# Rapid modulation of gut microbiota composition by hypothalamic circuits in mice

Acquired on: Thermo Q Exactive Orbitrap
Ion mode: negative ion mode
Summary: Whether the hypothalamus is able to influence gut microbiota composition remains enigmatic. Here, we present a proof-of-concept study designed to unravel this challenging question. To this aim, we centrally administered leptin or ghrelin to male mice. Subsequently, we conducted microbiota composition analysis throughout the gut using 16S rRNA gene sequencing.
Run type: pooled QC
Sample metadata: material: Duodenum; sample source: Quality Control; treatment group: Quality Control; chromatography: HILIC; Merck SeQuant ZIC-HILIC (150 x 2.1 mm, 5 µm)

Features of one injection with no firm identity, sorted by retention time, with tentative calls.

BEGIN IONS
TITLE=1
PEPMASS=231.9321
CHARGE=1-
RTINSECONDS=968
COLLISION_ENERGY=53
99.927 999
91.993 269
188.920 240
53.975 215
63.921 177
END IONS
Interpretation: Likely inorganic or metal-containing ion.

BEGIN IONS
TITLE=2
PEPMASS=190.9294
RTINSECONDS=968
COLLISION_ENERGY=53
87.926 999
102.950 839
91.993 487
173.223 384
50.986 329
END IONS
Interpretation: Likely inorganic or metal-containing ion.

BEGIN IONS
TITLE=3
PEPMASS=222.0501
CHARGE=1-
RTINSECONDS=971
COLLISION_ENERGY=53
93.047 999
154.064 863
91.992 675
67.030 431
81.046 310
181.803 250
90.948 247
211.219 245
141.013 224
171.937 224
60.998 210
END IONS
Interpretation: Fragments with one fitting formula: 81.046 C4H5N2-, 67.030 C3H3N2-. Formula: undetermined. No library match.
